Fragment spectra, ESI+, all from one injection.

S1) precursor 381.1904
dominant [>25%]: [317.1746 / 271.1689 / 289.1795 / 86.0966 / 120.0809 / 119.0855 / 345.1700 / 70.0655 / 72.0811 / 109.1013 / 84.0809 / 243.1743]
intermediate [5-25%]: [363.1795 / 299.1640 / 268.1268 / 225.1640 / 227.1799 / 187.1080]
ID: Neutral losses: H2O to 363.1795, 2 H2O to 345.1700, CH2O2 + H2O to 317.1746. Fragments with one fitting formula: 120.0809 C8H10N+, 119.0855 C9H11+, 109.1013 C8H13+, 86.0966 C5H12N+, 84.0809 C5H10N+, 72.0811 C4H10N+, 70.0655 C4H8N+. Commonly read as 120.0809 (phenylalanine immonium), 86.0966 (leucine or isoleucine immonium), 84.0809 (lysine or pipecolate immonium), though other structures fit. Formula: undetermined. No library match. Observed at 130 s.

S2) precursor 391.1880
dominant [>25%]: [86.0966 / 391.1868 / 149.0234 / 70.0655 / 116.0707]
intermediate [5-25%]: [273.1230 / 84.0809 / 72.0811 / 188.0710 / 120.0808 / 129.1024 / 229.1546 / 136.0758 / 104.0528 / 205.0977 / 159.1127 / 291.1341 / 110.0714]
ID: Fragments with one fitting formula: 120.0808 C8H10N+, 116.0707 C5H10NO2+, 86.0966 C5H12N+, 84.0809 C5H10N+, 72.0811 C4H10N+, 70.0655 C4H8N+. Commonly read as 120.0808 (phenylalanine immonium), 86.0966 (leucine or isoleucine immonium), 84.0809 (lysine or pipecolate immonium), though other structures fit. Formula candidates: C17H31N2O6S+ 0.08. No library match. Observed at 131 s.

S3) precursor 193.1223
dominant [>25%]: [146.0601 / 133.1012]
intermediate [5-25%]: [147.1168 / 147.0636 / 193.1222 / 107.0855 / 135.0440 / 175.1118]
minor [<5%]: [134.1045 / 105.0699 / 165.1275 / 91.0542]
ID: Ion formula probably C12H17O2+. Much of the strong signal is not assigned to this ion. Observed at 131 s.

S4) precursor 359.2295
dominant [>25%]: [86.0966 [C5H12N+] / 70.0655 [C4H8N+] / 200.1394 [C9H18N3O2+]]
intermediate [5-25%]: [213.1235 [C10H17N2O3+] / 228.1345 [C10H18N3O3+] / 116.0707 [C5H10NO2+] / 183.1130 [C9H15N2O2+] / 217.1339 [C13H17N2O+] / 120.0807 [C8H10N+] / 229.1183 [C10H17N2O4+] / 245.1285 [C14H17N2O2+] / 201.1237 [C9H17N2O3+] / 246.1451 [C10H20N3O4+] / 84.0809 [C5H10N+] / 132.1020 [C6H14NO2+] / 72.0811 [C4H10N+] / 141.1024 [C7H13N2O+] / 247.1282 [C10H19N2O5+]]
ID: Tentatively Asn-Leu-Ile, CCC(C)C(NC(=O)C(CC(C)C)NC(=O)C(N)CC(N)=O)C(=O)O or a related isomer (C16H30N4O5, [M+H]+). Class: Polypeptides. Confidence 0.52. Observed at 131 s.

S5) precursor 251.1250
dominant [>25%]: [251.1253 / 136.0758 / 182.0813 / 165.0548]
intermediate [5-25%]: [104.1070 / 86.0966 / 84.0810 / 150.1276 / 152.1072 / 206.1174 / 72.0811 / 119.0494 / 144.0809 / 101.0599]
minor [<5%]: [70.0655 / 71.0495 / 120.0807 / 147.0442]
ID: Fragments with one fitting formula: 144.0809 C10H10N+, 120.0807 C8H10N+, 104.1070 C5H14NO+, 101.0599 C5H9O2+, 86.0966 C5H12N+, 84.0810 C5H10N+, 72.0811 C4H10N+, 71.0495 C4H7O+, 70.0655 C4H8N+. Commonly read as 104.1070 (choline), 86.0966 (leucine or isoleucine immonium), though other structures fit. Formula: undetermined. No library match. Observed at 132 s.

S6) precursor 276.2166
dominant [>25%]: [276.2167 [C14H30NO4+ precursor] / 258.2062 [C14H28NO3+ loss of H2O] / 136.0757 [C8H10NO+] / 86.0966 [C5H12N+]]
intermediate [5-25%]: [81.0701 [C6H9+] / 101.0598 [C5H9O2+] / 84.0809 [C5H10N+] / 204.1384 / 249.1599 / 174.1125 [C8H16NO3+] / 253.0381 / 107.0490 [C7H7O+] / 271.0486 / 240.1595 / 259.2092 / 141.1273 [C9H17O+] / 240.1960 [C14H26NO2+ loss of 2 H2O] / 118.0863 [C5H12NO2+]]
ID: Ion formula probably C14H30NO4+. Confidence 0.69. Observed at 134 s.

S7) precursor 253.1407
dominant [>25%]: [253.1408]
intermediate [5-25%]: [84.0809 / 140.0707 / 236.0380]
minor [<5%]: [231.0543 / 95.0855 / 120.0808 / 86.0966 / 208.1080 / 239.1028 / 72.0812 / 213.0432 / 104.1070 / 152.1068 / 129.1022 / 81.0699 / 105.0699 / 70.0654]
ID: Fragments with one fitting formula: 120.0808 C8H10N+, 104.1070 C5H14NO+, 95.0855 C7H11+, 86.0966 C5H12N+, 84.0809 C5H10N+, 81.0699 C6H9+, 72.0812 C4H10N+, 70.0654 C4H8N+. Commonly read as 120.0808 (phenylalanine immonium), 104.1070 (choline), 86.0966 (leucine or isoleucine immonium), though other structures fit. Formula: undetermined. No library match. Observed at 134 s.

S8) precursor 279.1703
dominant [>25%]: [86.0965 [C5H12N+] / 120.0808 [C8H10N+]]
intermediate [5-25%]: [166.0863 [C9H12NO2+] / 87.0998 / 279.1706 [C15H23N2O3+ precursor]]
minor [<5%]: [121.0842]
ID: Tentatively H-Leu-Phe-OH, CC(C)CC(N)C(=O)NC(Cc1ccccc1)C(=O)O or a related isomer (C15H22N2O3, [M+H]+). Class: Carboxylic acids and derivatives. Confidence 0.53. Observed at 134 s.
Chance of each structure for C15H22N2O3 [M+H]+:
53% H-Leu-Phe-OH, CC(C)CC(N)C(=O)NC(Cc1ccccc1)C(=O)O
6% H-Ile-Phe, CCC(C)C(N)C(=O)NC(Cc1ccccc1)C(=O)O
41% something else

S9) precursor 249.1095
dominant [>25%]: [249.1095 [C12H18NaO4+ precursor] / 135.1168 [C10H15+]]
intermediate [5-25%]: [195.1378 / 231.1376 / 136.1202 / 177.1276]
minor [<5%]: [213.1485 / 133.1012 / 230.1284 / 149.1326 / 86.0965 / 93.0699 [C7H9+] / 203.1427 / 196.1416 / 150.1273 / 81.0701 [C6H9+] / 107.0856 [C8H11+] / 84.0809]
ID: Ion C12H18NaO4+, likely [M+Na]+ of C12H18O4; structure open. Confidence 0.77. Observed at 135 s.

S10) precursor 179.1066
dominant [>25%]: [119.0855 [C9H11+ loss of C2H4O2] / 133.1011]
intermediate [5-25%]: [91.0542 [C7H7+ loss of C4H8O2] / 179.1066 [C11H15O2+ precursor] / 161.0961 [C11H13O+ loss of H2O] / 137.0960 [C9H13O+ loss of C2H2O] / 120.0888 / 117.0699 [C9H9+ loss of C2H6O2]]
minor [<5%]: [105.0699 [C8H9+ loss of C3H6O2] / 134.1045 / 119.0493]
ID: Ion C11H15O2+, likely [M+H]+ of C11H14O2; structure open. Confidence 0.79. Observed at 136 s.

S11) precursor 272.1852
dominant [>25%]: [172.0757 / 86.0966 [C5H12N+] / 84.0809 [C5H10N+] / 101.0596 [C5H9O2+] / 244.0968 / 70.0654 [C4H8N+] / 55.0547 [C4H7+] / 72.0811 [C4H10N+] / 114.0917 [C6H12NO+]]
intermediate [5-25%]: [154.0860 [C8H12NO2+] / 116.0706 [C5H10NO2+] / 227.1186 / 198.0923 / 83.0496 [C5H7O+] / 81.0702 [C6H9+] / 226.0867 / 69.0702 [C5H9+] / 128.1069 [C7H14NO+]]
ID: Ion formula probably C14H26NO4+. A better scan would help confirm this. Confidence 0.88. Observed at 137 s.

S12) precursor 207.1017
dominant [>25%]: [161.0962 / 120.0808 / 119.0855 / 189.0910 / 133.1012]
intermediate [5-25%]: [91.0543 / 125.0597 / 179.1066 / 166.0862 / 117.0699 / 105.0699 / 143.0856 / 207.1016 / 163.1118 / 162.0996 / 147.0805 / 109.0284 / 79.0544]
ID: Neutral losses: H2O to 189.0910, CO to 179.1066, CH2O2 to 161.0962, CH2O2 + H2O to 143.0856. Fragments with one fitting formula: 143.0856 C11H11+, 119.0855 C9H11+, 117.0699 C9H9+, 105.0699 C8H9+, 91.0543 C7H7+, 79.0544 C6H7+. Commonly read as 91.0543 (benzyl or tropylium), though other structures fit. Formula: undetermined. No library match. Observed at 137 s.

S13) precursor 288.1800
dominant [>25%]: [128.0706 [C6H10NO2+] / 251.1643 / 156.0657 [C7H10NO3+] / 174.0763 [C7H12NO4+] / 86.0966 [C5H12N+] / 84.0809 [C5H10N+] / 133.1010 / 233.1539 / 81.0700 [C6H9+] / 107.0856 [C8H11+] / 95.0856 [C7H11+] / 245.0759 / 193.1222 [C12H17O2+ loss of C2H9NO3]]
intermediate [5-25%]: [93.0699 [C7H9+] / 109.1013 [C8H13+] / 147.1168 [C11H15+] / 252.1672 / 70.0654 [C4H8N+]]
ID: Ion formula probably C14H26NO5+. Confidence 0.77. Observed at 137 s.

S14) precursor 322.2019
dominant [>25%]: [322.2012 [C18H28NO4+ precursor] / 204.1384 [C13H18NO+] / 222.1490 [C13H20NO2+]]
intermediate [5-25%]: [101.0598 [C5H9O2+] / 299.0796 / 239.0590 / 223.1440 / 138.0913 [C8H12NO+] / 55.0548 [C4H7+] / 86.0965 [C5H12N+] / 150.0550 [C8H8NO2+] / 84.0809 [C5H10N+] / 164.0707 [C9H10NO2+] / 83.0493 [C5H7O+] / 281.0695]
minor [<5%]: [70.0654 [C4H8N+] / 122.0601 [C7H8NO+] / 257.0695]
ID: Ion formula probably C18H28NO4+. A better scan would help confirm this. Confidence 0.75. Observed at 138 s.

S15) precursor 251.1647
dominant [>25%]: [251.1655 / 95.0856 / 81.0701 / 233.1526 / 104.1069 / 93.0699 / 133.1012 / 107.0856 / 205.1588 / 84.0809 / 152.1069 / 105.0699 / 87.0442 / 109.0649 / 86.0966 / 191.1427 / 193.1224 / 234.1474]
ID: Neutral losses: CH2O2 to 205.1588, C2H4O2 to 191.1427. Fragments with one fitting formula: 107.0856 C8H11+, 105.0699 C8H9+, 104.1069 C5H14NO+, 95.0856 C7H11+, 93.0699 C7H9+, 87.0442 C4H7O2+, 86.0966 C5H12N+, 84.0809 C5H10N+, 81.0701 C6H9+. Commonly read as 104.1069 (choline), 86.0966 (leucine or isoleucine immonium), 84.0809 (lysine or pipecolate immonium), though other structures fit. Formula: undetermined. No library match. Observed at 138 s.

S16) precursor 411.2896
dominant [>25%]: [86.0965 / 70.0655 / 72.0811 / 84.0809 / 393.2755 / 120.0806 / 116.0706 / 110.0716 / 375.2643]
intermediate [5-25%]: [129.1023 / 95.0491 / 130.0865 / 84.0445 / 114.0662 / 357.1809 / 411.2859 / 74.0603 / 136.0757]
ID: Fragments with one fitting formula: 130.0865 C6H12NO2+, 120.0806 C8H10N+, 116.0706 C5H10NO2+, 86.0965 C5H12N+, 84.0809 C5H10N+, 84.0445 C4H6NO+, 74.0603 C3H8NO+, 72.0811 C4H10N+, 70.0655 C4H8N+. Commonly read as 120.0806 (phenylalanine immonium), 86.0965 (leucine or isoleucine immonium), 84.0809 (lysine or pipecolate immonium), though other structures fit. Formula: undetermined. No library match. Observed at 139 s.

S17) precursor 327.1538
dominant [>25%]: [250.1071 [C13H16NO4+ loss of C2H7NO2] / 292.1175 [C15H18NO5+ loss of H2O + NH3] / 222.1127 [C12H16NO3+] / 267.1337 [C13H19N2O4+ loss of C2H4O2] / 274.1071 [C15H16NO4+ loss of 2 H2O + NH3] / 224.1283 [C12H18NO3+] / 264.1228 [C14H18NO4+ loss of CH5NO2] / 178.1228 [C11H16NO+]]
intermediate [5-25%]: [249.1233 [C13H17N2O3+ loss of C2H6O3] / 251.1106 / 164.0707 [C9H10NO2+] / 165.0746 / 293.1211 / 183.0849 / 86.0966 [C5H12N+] / 182.0812 [C9H12NO3+] / 223.1158 / 268.1369]
ID: Ion formula probably C15H23N2O6+. Confidence 0.52. Observed at 140 s.

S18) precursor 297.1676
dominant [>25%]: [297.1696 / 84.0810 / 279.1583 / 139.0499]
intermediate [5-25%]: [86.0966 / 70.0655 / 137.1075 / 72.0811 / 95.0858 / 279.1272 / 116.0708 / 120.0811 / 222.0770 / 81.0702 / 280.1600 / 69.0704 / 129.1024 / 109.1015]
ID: Neutral losses: H2O to 279.1583. Fragments with one fitting formula: 137.1075 C8H13N2+, 120.0811 C8H10N+, 116.0708 C5H10NO2+, 109.1015 C8H13+, 95.0858 C7H11+, 86.0966 C5H12N+, 84.0810 C5H10N+, 81.0702 C6H9+, 72.0811 C4H10N+, 70.0655 C4H8N+, 69.0704 C5H9+. Commonly read as 120.0811 (phenylalanine immonium), 86.0966 (leucine or isoleucine immonium), 84.0810 (lysine or pipecolate immonium), though other structures fit. Formula: undetermined. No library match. Observed at 140 s.

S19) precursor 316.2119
dominant [>25%]: [130.0863 [C6H12NO2+] / 316.2117 [C16H30NO5+ precursor] / 112.0757 [C6H10NO+] / 84.0809 [C5H10N+]]
intermediate [5-25%]: [86.0966 [C5H12N+] / 157.1334 / 116.0707 [C5H10NO2+] / 101.0598 [C5H9O2+] / 156.1386 [C9H18NO+] / 70.0655 [C4H8N+] / 100.0758 [C5H10NO+] / 131.0900 / 133.0970]
minor [<5%]: [126.0914 [C7H12NO+] / 185.1291 / 72.0811 [C4H10N+] / 298.2005 / 280.1906]
ID: Ion formula probably C16H30NO5+. Confidence 0.82. Observed at 140 s.

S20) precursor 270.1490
dominant [>25%]: [270.1490 [C17H20NO2+ precursor] / 170.0965 [C12H12N+] / 116.0707 [C5H10NO2+]]
intermediate [5-25%]: [101.0598 [C5H9O2+] / 55.0548 [C4H7+] / 70.0655 [C4H8N+] / 86.0966 [C5H12N+] / 171.1002 / 107.0492 [C7H7O+] / 84.0810 [C5H10N+] / 128.1069 [C7H14NO+] / 83.0493 [C5H7O+]]
minor [<5%]: [169.0759 / 154.0862 [C8H12NO2+] / 110.0715 / 211.1328 / 235.1326 / 193.1218 [C12H17O2+ loss of C5H3N]]
ID: Ion formula probably C17H20NO2+. Confidence 0.56. Observed at 141 s.
Chance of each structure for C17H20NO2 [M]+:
6% O=C(O)CCCC[n+]1ccc(Cc2ccccc2)cc1 (in silico)
6% O=C(O)CCCC[n+]1cccc(Cc2ccccc2)c1 (in silico)
88% something else

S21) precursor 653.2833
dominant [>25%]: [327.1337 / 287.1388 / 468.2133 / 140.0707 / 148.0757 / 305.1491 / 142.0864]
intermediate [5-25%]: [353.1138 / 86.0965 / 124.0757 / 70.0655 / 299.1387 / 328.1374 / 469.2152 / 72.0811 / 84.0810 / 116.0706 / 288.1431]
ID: Fragments with one fitting formula: 116.0706 C5H10NO2+, 86.0965 C5H12N+, 84.0810 C5H10N+, 72.0811 C4H10N+, 70.0655 C4H8N+. Commonly read as 86.0965 (leucine or isoleucine immonium), 84.0810 (lysine or pipecolate immonium), 70.0655 (proline immonium), though other structures fit. Formula: undetermined. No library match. Observed at 141 s.

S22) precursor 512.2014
dominant [>25%]: [327.1337 [C18H19N2O4+] / 287.1386 [C16H19N2O3+] / 86.0966 [C5H12N+] / 148.0758 [C9H10NO+] / 140.0706 [C7H10NO2+] / 70.0655 [C4H8N+] / 299.1382 [C17H19N2O3+] / 187.1078 [C8H15N2O3+]]
intermediate [5-25%]: [353.1134 [C19H17N2O5+] / 328.1369 / 468.2139 [C25H30N3O6+ loss of CO2] / 267.1124 [C16H15N2O2+] / 72.0811 [C4H10N+] / 84.0809 [C5H10N+] / 116.0707 [C5H10NO2+] / 239.1181 [C15H15N2O+] / 309.1225 [C18H17N2O3+] / 261.1231 [C14H17N2O3+]]
ID: Ion formula probably C26H30N3O8+. Confidence 0.75. Observed at 142 s.

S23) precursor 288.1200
dominant [>25%]: [288.1193 [C14H19NNaO4+ precursor]]
intermediate [5-25%]: [86.0966 [C5H12N+] / 84.0809 [C5H10N+] / 211.1322 [C12H19O3+ loss of C2NNaO] / 246.1116 / 85.0397 / 70.0654 [C4H8N+] / 81.0701 [C6H9+] / 72.0811 [C4H10N+] / 193.1228 [C12H17O2+ loss of C2H2NNaO2] / 242.1398 / 93.0700 [C7H9+] / 95.0857 [C7H11+] / 107.0854 [C8H11+] / 133.1014 / 121.1013 / 69.0700 [C5H9+] / 188.0692 [C9H11NNaO2+]]
ID: Ion C14H19NNaO4+, likely [M+Na]+ of C14H19NO4; structure open. Another ion of the same compound would help confirm this. Confidence 0.86. Observed at 142 s.

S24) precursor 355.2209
dominant [>25%]: [84.0809 [C5H10N+] / 355.2224 [C18H31N2O5+ precursor] / 82.0653 [C5H8N+] / 86.0965 [C5H12N+] / 70.0655 [C4H8N+] / 130.0863 [C6H12NO2+]]
intermediate [5-25%]: [309.2169 [C17H29N2O3+ loss of CH2O2] / 72.0811 [C4H10N+] / 291.2052 [C17H27N2O2+ loss of CH2O2 + H2O] / 116.0706 [C5H10NO2+] / 120.0809 [C8H10N+] / 98.0600 [C5H8NO+] / 129.1019 [C6H13N2O+] / 214.0523 / 338.2693 / 124.0758 [C7H10NO+] / 310.2202 / 69.0703 [C5H9+]]
ID: Ion C18H31N2O5+, likely [M+H]+ of C18H30N2O5; structure open. Confidence 0.76. Observed at 142 s.

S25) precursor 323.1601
dominant [>25%]: [164.0707 [C9H10NO2+] / 182.0812 [C9H12NO3+]]
intermediate [5-25%]: [124.0757 [C7H10NO+] / 165.0742 / 136.0757 [C8H10NO+] / 183.0847]
ID: Ion formula probably C16H23N2O5+. Confidence 0.51. Observed at 142 s.

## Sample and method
Sample origin: Mus musculus
Acquired on: Q Exactive
Study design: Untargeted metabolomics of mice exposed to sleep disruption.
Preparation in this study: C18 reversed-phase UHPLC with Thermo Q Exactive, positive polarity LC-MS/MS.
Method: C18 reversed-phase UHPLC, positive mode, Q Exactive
Treatment: sleep disruption (group not specified)
Strain: C57BL/6N
Title: ONR MouseStudy
